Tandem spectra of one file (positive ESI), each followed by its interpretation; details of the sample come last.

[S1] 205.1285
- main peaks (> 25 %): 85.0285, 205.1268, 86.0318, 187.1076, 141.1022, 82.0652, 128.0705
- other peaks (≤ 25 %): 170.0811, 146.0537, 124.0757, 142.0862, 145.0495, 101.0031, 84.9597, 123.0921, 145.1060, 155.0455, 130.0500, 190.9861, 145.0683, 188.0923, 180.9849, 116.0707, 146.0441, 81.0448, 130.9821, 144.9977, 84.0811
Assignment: Neutral losses: C3H9N to 146.0537. It comes off at 0.4 min.

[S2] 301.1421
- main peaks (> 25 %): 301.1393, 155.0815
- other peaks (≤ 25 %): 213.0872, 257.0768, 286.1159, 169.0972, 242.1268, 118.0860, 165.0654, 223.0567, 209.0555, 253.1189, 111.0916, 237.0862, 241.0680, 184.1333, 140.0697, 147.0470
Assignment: Unassigned. It comes off at 0.4 min.

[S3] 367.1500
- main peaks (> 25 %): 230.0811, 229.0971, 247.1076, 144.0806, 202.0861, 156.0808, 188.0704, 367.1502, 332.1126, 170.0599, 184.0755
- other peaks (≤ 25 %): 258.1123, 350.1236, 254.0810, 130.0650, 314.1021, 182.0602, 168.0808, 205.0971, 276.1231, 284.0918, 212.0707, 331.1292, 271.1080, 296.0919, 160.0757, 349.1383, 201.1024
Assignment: Likely 1-beta-D-Glucopyranosyl-L-tryptophan, NC(Cc1cn(C2OC(CO)C(O)C(O)C2O)c2ccccc12)C(=O)O or a close isomer (C17H22N2O7, [M+H]+). Estimated probability 0.75. It comes off at 0.4 min.
Fragment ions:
130.0650 C9H8N+
144.0806 C10H10N+
156.0808 C11H10N+
160.0757 C10H10NO+
168.0808 C12H10N+ (loss of C5H13NO7)
170.0599 C11H8NO+ (loss of C6H15NO6)
182.0602 C12H8NO+ (loss of C5H15NO6)
184.0755 C12H10NO+ (loss of C5H13NO6)
188.0704 C11H10NO2+ (loss of C6H13NO5)
201.1024 C12H13N2O+ (loss of C5H10O6)
202.0861 C12H12NO2+ (loss of C5H11NO5)
205.0971 C11H13N2O2+ (loss of C6H10O5)
229.0971 C13H13N2O2+ (loss of C4H10O5)
230.0811 C13H12NO3+ (loss of C4H11NO4)
247.1076 C13H15N2O3+ (loss of C4H8O4)
254.0810 C15H12NO3+ (loss of C2H11NO4)
258.1123 C15H16NO3+ (loss of C2H7NO4)
271.1080 C15H15N2O3+ (loss of C2H8O4)
276.1231 C15H18NO4+ (loss of C2H5NO3)
284.0918 C16H14NO4+ (loss of CH9NO3)
296.0919 C17H14NO4+ (loss of H9NO3)
314.1021 C17H16NO5+ (loss of 2 H2O + NH3)
331.1292 C17H19N2O5+ (loss of 2 H2O)
332.1126 C17H18NO6+ (loss of H2O + NH3)
349.1383 C17H21N2O6+ (loss of H2O)
350.1236 C17H20NO7+ (loss of NH3)
367.1502 precursor
Candidates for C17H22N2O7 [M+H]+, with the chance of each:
Tryptophan 2-C-mannoside, NC(Cc1c(C2OC(CO)C(O)C(O)C2O)[nH]c2ccccc12)C(=O)O (0.30)
O=C(O)C1Cc2c([nH]c3ccccc23)C(C(O)C(O)C(O)C(O)CO)N1 (0.12)
1-beta-D-Glucopyranosyl-L-tryptophan, NC(Cc1cn(C2OC(CO)C(O)C(O)C2O)c2ccccc12)C(=O)O (0.10)
none of these (0.48)

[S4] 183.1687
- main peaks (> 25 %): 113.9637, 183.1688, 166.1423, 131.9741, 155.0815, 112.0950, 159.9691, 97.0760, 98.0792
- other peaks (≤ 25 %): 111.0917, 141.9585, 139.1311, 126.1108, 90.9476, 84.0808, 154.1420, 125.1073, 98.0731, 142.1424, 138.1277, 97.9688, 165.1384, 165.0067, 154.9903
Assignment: Composition C10H20N3+; not identified further. What was isolated is the M+1 isotope of that ion. It comes off at 0.5 min.

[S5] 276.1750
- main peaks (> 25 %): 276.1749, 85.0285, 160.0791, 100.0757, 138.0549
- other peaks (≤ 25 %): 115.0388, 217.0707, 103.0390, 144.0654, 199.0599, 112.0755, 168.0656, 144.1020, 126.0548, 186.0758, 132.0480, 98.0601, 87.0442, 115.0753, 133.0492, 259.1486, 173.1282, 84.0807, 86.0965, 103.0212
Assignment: Fragments with one fitting formula: 85.0285 C4H5O2+. It comes off at 0.5 min.

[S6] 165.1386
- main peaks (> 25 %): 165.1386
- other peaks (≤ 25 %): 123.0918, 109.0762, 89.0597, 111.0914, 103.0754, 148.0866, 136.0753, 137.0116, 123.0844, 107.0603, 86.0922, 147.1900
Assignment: C10H17N2+; most likely C10H16N2 as [M+H]+. No structure assigned. Estimated probability 0.74. It comes off at 0.6 min.
Fragment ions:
107.0603 C6H7N2+ (loss of C4H10)
109.0762 C6H9N2+ (loss of C4H8)
111.0914 C6H11N2+ (loss of C4H6)
123.0918 C7H11N2+ (loss of C3H6)
165.1386 precursor
Candidates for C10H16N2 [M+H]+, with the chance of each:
2-Butyl-3,5-dimethylpyrazine, CCCCc1ncc(C)nc1C (0.19)
3-Butyl-2,5-dimethylpyrazine, CCCCc1nc(C)cnc1C (0.10)
4,5-dimethyl-2-methylidene-1-propan-2-ylpyrimidine, C=C1N=C(C)C(C)=CN1C(C)C (0.04)
1-(cyclopropylmethyl)-5-propylimidazole, CCCc1cncn1CC1CC1 (0.04)
none of these (0.63)

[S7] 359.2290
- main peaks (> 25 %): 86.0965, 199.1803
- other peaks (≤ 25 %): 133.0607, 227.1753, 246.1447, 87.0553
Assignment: Tentatively Ile-Leu-Asn, CCC(C)C(N)C(=O)NC(CC(C)C)C(=O)NC(CC(N)=O)C(=O)O or a related isomer (C16H30N4O5, [M+H]+). Likely class: Polypeptides. Estimated probability 0.51. It comes off at 0.7 min.
Fragment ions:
86.0965 C5H12N+
133.0607 C4H9N2O3+
199.1803 C11H23N2O+ (loss of C5H8N2O4)
227.1753 C12H23N2O2+ (loss of C4H8N2O3)
246.1447 C10H20N3O4+ (loss of C6H11NO)
Candidates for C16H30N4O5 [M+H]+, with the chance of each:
Ile-Leu-Asn, CCC(C)C(N)C(=O)NC(CC(C)C)C(=O)NC(CC(N)=O)C(=O)O (0.11)
Leu-Leu-Asn, CC(C)CC(N)C(=O)NC(CC(C)C)C(=O)NC(CC(N)=O)C(=O)O (0.06)
Leu-Ile-Asn, CCC(C)C(NC(=O)C(N)CC(C)C)C(=O)NC(CC(N)=O)C(=O)O (0.05)
Ile-Ile-Asn, CCC(C)C(N)C(=O)NC(C(=O)NC(CC(N)=O)C(=O)O)C(C)CC (0.05)
none of these (0.73)

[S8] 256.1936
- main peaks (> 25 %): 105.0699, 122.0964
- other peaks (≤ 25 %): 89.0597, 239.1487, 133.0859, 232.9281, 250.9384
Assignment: No annotation. It comes off at 0.8 min.

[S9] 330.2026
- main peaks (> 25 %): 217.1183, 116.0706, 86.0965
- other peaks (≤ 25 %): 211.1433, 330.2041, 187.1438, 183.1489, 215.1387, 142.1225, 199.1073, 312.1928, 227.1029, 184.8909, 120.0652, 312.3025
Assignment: Tentatively Ile-Thr-Pro, CCC(C)C(N)C(=O)NC(C(=O)N1CCCC1C(=O)O)C(C)O or a related isomer (C15H27N3O5, [M+H]+). Likely class: Carboxylic acids and derivatives. Estimated probability 0.52. It comes off at 1.0 min.
Fragment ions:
86.0965 C5H12N+
116.0706 C5H10NO2+
142.1225 C8H16NO+ (loss of C7H12N2O4)
183.1489 C10H19N2O+ (loss of C5H9NO4)
187.1438 C9H19N2O2+ (loss of C6H9NO3)
199.1073 C9H15N2O3+ (loss of C6H13NO2)
211.1433 C11H19N2O2+ (loss of C4H9NO3)
215.1387 C10H19N2O3+ (loss of C5H9NO2)
217.1183 C9H17N2O4+ (loss of C6H11NO)
312.1928 C15H26N3O4+ (loss of H2O)
330.2041 precursor
Candidates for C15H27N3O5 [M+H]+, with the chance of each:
Ile-Thr-Pro, CCC(C)C(N)C(=O)NC(C(=O)N1CCCC1C(=O)O)C(C)O (0.25)
Leu-Thr-Pro, CC(C)CC(N)C(=O)NC(C(=O)N1CCCC1C(=O)O)C(C)O (0.13)
none of these (0.62)

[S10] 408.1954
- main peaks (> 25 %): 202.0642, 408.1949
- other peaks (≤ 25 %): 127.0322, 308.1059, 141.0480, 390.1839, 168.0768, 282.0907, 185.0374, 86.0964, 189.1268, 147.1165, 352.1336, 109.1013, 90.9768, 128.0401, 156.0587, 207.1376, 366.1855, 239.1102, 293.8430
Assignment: Fragments with one fitting formula: 147.1165 C11H15+, 86.0964 C5H12N+. Candidate ion formulas, none certain: C20H30N3O4S+ (score 0.49, explains 94%). It comes off at 1.9 min.

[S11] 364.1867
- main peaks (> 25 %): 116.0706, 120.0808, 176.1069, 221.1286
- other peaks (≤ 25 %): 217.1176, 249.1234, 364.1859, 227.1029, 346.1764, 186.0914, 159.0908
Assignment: Likely Phe-Thr-Pro, CC(O)C(NC(=O)C(N)Cc1ccccc1)C(=O)N1CCCC1C(=O)O or a close isomer (C18H25N3O5, [M+H]+). Likely class: Carboxylic acids and derivatives. Estimated probability 0.74. It comes off at 2.1 min.
Fragment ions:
116.0706 C5H10NO2+
120.0808 C8H10N+
176.1069 C11H14NO+ (loss of C7H12N2O4)
186.0914 C12H12NO+ (loss of C6H14N2O4)
217.1176 C9H17N2O4+ (loss of C9H9NO)
221.1286 C12H17N2O2+ (loss of C6H9NO3)
227.1029 C10H15N2O4+ (loss of C8H11NO)
249.1234 C13H17N2O3+ (loss of C5H9NO2)
346.1764 C18H24N3O4+ (loss of H2O)
364.1859 precursor
Candidates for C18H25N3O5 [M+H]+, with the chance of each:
Phe-Thr-Pro, CC(O)C(NC(=O)C(N)Cc1ccccc1)C(=O)N1CCCC1C(=O)O (0.74)
none of these (0.26)

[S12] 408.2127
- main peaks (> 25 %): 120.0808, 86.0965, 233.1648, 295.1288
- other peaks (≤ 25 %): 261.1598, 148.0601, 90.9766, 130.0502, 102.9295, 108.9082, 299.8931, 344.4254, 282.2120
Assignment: C20H30N3O6+; most likely C20H29N3O6 as [M+H]+. No structure assigned. Likely class: Polypeptides. Estimated probability 1.00. It comes off at 2.2 min.
Fragment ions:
86.0965 C5H12N+
120.0808 C8H10N+
148.0601 C5H10NO4+
233.1648 C14H21N2O+ (loss of C6H9NO5)
261.1598 C15H21N2O2+ (loss of C5H9NO4)
295.1288 C14H19N2O5+ (loss of C6H11NO)
Candidates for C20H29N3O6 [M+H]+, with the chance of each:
Leu-Phe-Glu, CC(C)CC(N)C(=O)NC(Cc1ccccc1)C(=O)NC(CCC(=O)O)C(=O)O (0.28)
Ile-Phe-Glu, CCC(C)C(N)C(=O)NC(Cc1ccccc1)C(=O)NC(CCC(=O)O)C(=O)O (0.17)
none of these (0.55)

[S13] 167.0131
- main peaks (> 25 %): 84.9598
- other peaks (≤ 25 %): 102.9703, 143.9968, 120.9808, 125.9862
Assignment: Reads as calcium adduct ion (CaC5H7N2O2+). Estimated probability 0.89. It comes off at 2.2 min.

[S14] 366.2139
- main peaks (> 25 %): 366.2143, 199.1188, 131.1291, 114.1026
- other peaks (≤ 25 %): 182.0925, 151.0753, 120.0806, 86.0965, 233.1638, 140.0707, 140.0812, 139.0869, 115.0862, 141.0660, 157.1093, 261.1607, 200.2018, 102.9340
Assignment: Fragments with one fitting formula: 140.0812 C6H10N3O+, 131.1291 C5H15N4+, 120.0806 C8H10N+, 86.0965 C5H12N+. Candidate ion formulas, none certain: C17H28N5O4+ (score 0.35, explains 97%). It comes off at 2.2 min.

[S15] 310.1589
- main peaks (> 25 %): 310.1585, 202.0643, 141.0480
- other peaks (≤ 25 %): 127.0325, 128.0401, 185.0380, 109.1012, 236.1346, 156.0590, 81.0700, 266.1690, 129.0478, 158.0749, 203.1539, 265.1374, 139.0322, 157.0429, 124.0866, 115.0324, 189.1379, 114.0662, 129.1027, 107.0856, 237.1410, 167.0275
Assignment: Fragments with one fitting formula: 109.1012 C8H13+, 81.0700 C6H9+. Candidate ion formulas, none certain: C15H24N3O2S+ (score 0.38, explains 100%). It comes off at 2.2 min.

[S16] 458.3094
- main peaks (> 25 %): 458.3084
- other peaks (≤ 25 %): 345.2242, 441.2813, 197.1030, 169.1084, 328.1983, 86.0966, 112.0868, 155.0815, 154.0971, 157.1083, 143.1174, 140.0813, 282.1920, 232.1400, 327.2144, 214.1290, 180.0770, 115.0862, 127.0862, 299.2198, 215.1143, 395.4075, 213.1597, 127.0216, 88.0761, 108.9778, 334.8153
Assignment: C20H40N7O5+; most likely C20H39N7O5 as [M+H]+. No structure assigned. Likely class: Polypeptides. Estimated probability 0.78. It comes off at 2.3 min.
Fragment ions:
86.0966 C5H12N+
88.0761 C4H10NO+
112.0868 C5H10N3+
115.0862 C5H11N2O+
127.0862 C6H11N2O+
140.0813 C6H10N3O+
143.1174 C7H15N2O+
154.0971 C7H12N3O+
155.0815 C7H11N2O2+
157.1083 C6H13N4O+
169.1084 C7H13N4O+
180.0770 C8H10N3O2+
197.1030 C8H13N4O2+
213.1597 C11H21N2O2+
214.1290 C8H16N5O2+
215.1143 C8H15N4O3+
232.1400 C8H18N5O3+
282.1920 C13H24N5O2+ (loss of C7H16N2O3)
327.2144 C14H27N6O3+ (loss of C6H13NO2)
328.1983 C14H26N5O4+ (loss of C6H14N2O)
345.2242 C14H29N6O4+ (loss of C6H11NO)
441.2813 C20H37N6O5+ (loss of NH3)
458.3084 precursor
Candidates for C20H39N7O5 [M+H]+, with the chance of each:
CCC(C)C(N)C(=O)NCC(=O)NC(CCCN=C(N)N)C(=O)NC(CC(C)C)C(=O)O (0.22)
none of these (0.78)

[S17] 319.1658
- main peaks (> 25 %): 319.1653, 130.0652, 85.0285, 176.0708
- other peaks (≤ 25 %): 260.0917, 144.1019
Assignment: Tentatively C[N+](C)(C)CC(CC(=O)[O-])OC(=O)Cc1c[nH]c2ccccc12 (C17H22N2O4, [M+H]+). Likely class: Indoles and derivatives. Estimated probability 0.63. It comes off at 2.5 min.
Fragment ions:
85.0285 C4H5O2+
130.0652 C9H8N+ (loss of C8H15NO4)
144.1019 C7H14NO2+ (loss of C10H9NO2)
176.0708 C10H10NO2+ (loss of C7H13NO2)
260.0917 C14H14NO4+ (loss of C3H9N)
319.1653 precursor
Candidates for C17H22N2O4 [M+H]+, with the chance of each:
C[N+](C)(C)CC(CC(=O)[O-])OC(=O)Cc1c[nH]c2ccccc12 (0.63)
none of these (0.37)

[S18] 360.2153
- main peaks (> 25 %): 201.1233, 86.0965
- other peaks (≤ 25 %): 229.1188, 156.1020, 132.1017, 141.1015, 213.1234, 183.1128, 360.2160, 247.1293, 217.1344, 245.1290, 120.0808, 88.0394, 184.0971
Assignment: Tentatively Leu-Asp-Ile, CCC(C)C(NC(=O)C(CC(=O)O)NC(=O)C(N)CC(C)C)C(=O)O or a related isomer (C16H29N3O6, [M+H]+). Estimated probability 0.51. It comes off at 2.5 min.
Fragment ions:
86.0965 C5H12N+
132.1017 C6H14NO2+
141.1015 C7H13N2O+
156.1020 C8H14NO2+
183.1128 C9H15N2O2+ (loss of C7H15NO4)
201.1233 C9H17N2O3+ (loss of C7H13NO3)
213.1234 C10H17N2O3+ (loss of C6H13NO3)
229.1188 C10H17N2O4+ (loss of C6H13NO2)
360.2160 precursor
Candidates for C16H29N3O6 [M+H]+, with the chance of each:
Ile-Asp-Ile, CCC(C)C(N)C(=O)NC(CC(=O)O)C(=O)NC(C(=O)O)C(C)CC (0.13)
Leu-Asp-Ile, CCC(C)C(NC(=O)C(CC(=O)O)NC(=O)C(N)CC(C)C)C(=O)O (0.08)
Ile-Asp-Leu, CCC(C)C(N)C(=O)NC(CC(=O)O)C(=O)NC(CC(C)C)C(=O)O (0.06)
Leu-Asp-Leu, CC(C)CC(N)C(=O)NC(CC(=O)O)C(=O)NC(CC(C)C)C(=O)O (0.06)
none of these (0.67)

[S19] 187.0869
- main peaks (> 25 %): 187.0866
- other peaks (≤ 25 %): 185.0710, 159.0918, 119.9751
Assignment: C11H11N2O+; most likely C11H10N2O as [M+H]+. No structure assigned. It comes off at 2.6 min.

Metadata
Species: Tunicata
MS platform: 6545 Q-TOF LC/MS
Preparation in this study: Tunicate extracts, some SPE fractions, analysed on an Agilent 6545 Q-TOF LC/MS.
Method: Agilent 6545 Q-TOF LC/MS
Material: tunicate
Title: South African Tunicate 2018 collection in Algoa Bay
